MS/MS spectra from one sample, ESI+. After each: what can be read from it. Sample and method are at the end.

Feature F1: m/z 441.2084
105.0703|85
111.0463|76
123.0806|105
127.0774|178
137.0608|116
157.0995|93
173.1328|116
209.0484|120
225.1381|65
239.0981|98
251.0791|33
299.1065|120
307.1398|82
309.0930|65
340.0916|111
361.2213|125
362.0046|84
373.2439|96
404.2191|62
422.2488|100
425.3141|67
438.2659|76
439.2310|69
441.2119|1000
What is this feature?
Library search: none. No confident formula. Fragments with one fitting formula: 173.1328 C13H17+, 137.0608 C8H9O2+, 105.0703 C8H9+. RT = 4.1 min

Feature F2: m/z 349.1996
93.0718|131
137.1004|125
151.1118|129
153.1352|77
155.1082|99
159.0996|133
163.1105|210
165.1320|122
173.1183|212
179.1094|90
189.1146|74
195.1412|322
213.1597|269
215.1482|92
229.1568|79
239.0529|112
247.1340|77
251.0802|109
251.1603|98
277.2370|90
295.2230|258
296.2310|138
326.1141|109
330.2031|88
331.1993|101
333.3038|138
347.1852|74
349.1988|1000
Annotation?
Tentative composition C20H29O5+. Some main peaks are unassigned, so the spectrum may be mixed. RT = 4.1 min

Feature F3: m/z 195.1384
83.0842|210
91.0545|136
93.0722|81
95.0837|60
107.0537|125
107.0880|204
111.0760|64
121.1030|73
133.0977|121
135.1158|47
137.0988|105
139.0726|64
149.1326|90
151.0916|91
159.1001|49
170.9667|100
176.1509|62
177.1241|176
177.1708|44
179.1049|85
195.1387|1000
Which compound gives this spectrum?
Ion C12H19O2+, likely [M+H]+ of C12H18O2; structure open. RT = 4.2 min

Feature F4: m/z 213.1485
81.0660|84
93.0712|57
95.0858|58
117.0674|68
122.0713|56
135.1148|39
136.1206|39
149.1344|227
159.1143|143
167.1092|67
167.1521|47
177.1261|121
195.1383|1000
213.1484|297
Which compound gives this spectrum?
Ion C12H21O3+, likely [M+H]+ of C12H20O3; structure open. This scan alone may not settle the call. (p = 0.80). RT = 4.2 min.
Fragment ions: 95.0858: C7H11+ (loss of C5H10O3); 177.1261: C12H17O+ (loss of 2 H2O); 195.1383: C12H19O2+ (loss of H2O); 213.1484: precursor
Candidates for C12H20O3 [M+H]+, with the chance of each: 2-ethyl-4-(2-oxocyclopentyl)pentanoic acid, CCC(CC(C)C1CCCC1=O)C(=O)O 8%; Alkyldihydropyrone D, CC1=C(O)CC(CCCC(C)C)OC1=O 3%; other 89%

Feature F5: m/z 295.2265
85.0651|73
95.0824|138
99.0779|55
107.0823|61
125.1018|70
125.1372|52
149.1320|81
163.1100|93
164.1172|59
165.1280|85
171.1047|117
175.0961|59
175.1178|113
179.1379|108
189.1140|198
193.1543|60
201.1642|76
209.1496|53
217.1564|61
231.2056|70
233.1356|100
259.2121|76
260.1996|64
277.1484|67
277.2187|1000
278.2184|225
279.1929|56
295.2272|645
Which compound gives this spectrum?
The ion is C18H31O3+. RT = 4.2 min

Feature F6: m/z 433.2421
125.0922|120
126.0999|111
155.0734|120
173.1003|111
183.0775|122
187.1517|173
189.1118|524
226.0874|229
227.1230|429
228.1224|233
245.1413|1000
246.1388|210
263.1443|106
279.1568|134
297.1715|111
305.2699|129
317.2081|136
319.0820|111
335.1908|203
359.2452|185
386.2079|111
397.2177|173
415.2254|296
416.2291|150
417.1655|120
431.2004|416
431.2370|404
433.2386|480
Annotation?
The ion is C21H37O9+. This scan alone may not settle the call. Some main peaks are unassigned, so the spectrum may be mixed. RT = 4.3 min

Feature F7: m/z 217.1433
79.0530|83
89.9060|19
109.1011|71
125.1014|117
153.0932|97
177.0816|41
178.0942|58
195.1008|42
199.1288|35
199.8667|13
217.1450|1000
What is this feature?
Tentative composition C11H21O4+. This scan alone may not settle the call. RT = 4.3 min

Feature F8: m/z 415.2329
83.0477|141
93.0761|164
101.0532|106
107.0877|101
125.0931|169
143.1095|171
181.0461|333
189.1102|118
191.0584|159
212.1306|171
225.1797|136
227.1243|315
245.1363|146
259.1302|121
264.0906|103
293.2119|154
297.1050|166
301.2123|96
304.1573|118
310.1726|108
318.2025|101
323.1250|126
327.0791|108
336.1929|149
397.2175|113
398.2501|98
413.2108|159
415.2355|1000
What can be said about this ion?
The ion is C21H35O8+. This ion alone may not settle the call. Some main peaks are unassigned, so the spectrum may be mixed. RT = 4.3 min

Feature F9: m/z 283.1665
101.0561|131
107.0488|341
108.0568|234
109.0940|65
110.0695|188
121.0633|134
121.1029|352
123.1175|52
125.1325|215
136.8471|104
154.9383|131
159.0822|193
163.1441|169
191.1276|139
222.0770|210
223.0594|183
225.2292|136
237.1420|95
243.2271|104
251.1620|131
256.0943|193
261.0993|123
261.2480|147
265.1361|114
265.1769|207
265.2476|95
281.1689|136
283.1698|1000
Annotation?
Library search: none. No confident formula. Fragments with one fitting formula: 125.1325 C9H17+, 123.1175 C9H15+. RT = 4.4 min

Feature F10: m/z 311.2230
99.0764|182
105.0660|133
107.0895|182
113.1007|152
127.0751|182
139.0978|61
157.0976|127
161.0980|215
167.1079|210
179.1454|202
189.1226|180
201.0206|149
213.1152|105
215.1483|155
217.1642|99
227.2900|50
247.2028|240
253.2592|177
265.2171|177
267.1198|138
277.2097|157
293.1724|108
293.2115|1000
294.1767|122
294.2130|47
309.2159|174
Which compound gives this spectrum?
Tentative composition C18H31O4+. This spectrum alone may not be enough to confirm it. Some main peaks are unassigned, so the spectrum may be mixed. RT = 4.4 min

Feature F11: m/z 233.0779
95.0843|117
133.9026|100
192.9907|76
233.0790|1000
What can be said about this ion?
Tentative composition C11H14NaO4+. RT = 4.4 min

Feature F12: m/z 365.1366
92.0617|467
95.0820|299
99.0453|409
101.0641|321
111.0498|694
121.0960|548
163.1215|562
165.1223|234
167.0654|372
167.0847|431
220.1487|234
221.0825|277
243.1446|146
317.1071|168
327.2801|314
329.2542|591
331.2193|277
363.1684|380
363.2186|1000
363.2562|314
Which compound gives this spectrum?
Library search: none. No confident formula. Fragments with one fitting formula: 165.1223 C6H17N2O3+, 121.0960 C4H13N2O2+. RT = 4.5 min

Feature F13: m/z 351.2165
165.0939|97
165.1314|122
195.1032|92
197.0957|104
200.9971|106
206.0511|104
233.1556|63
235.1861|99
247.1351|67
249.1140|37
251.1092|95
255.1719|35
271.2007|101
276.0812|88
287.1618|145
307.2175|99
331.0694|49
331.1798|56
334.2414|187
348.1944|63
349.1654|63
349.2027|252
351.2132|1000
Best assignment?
Tentative composition C18H32NaO5+. This spectrum alone may not be enough to confirm it. RT = 4.5 min

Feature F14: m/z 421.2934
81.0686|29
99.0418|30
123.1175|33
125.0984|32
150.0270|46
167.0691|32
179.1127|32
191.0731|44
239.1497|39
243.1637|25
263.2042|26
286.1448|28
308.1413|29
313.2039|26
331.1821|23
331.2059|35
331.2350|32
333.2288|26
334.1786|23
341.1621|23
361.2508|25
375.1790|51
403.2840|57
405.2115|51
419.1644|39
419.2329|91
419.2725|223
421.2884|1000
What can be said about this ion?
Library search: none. No confident formula. Precursor loses H2O to 403.2840. Fragments with one fitting formula: 123.1175 C9H15+. RT = 4.5 min

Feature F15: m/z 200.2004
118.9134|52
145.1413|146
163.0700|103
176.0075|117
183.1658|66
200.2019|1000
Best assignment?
The ion is C12H26NO+. RT = 4.6 min

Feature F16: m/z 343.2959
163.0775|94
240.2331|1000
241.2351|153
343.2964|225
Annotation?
The ion is C19H39N2O3+. This scan alone may not settle the call. (p = 0.91). RT = 4.6 min.
Fragment ions: 240.2331: C15H30NO+ (loss of C4H9NO2); 343.2964: precursor

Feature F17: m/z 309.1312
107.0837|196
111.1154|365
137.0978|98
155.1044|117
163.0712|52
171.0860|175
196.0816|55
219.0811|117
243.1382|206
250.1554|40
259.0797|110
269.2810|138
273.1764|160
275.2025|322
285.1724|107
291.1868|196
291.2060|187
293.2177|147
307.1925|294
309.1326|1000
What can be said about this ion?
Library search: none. No confident formula. Fragments with one fitting formula: 171.0860 C6H11N4O2+, 111.1154 C8H15+. RT = 4.6 min

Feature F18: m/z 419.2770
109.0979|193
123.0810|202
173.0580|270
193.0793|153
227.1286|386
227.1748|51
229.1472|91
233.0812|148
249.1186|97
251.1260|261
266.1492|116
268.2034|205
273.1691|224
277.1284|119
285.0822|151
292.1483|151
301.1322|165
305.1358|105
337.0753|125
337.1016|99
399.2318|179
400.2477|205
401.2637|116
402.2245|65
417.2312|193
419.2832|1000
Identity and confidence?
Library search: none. Tentative formulas, best first: C25H39O5+, score 0.80. The first would be C25H38O5 as [M+H]+. Under C25H39O5+: fragment formulas: 305.1358 C17H21O5+, 273.1691 C14H25O5+, 251.1260 C14H19O4+, 233.0812 C13H13O4+, 227.1286 C12H19O4+, 173.0580 C11H9O2+, 123.0810 C8H11O+. RT = 4.7 min

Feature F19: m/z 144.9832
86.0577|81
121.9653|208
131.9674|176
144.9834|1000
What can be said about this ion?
Tentative composition C5H2N2NaS+. RT = 4.8 min

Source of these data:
Instrument: maXis
Study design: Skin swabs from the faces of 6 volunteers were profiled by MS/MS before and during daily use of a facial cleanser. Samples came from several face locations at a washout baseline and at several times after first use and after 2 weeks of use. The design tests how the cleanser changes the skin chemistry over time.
Run type: blank
Data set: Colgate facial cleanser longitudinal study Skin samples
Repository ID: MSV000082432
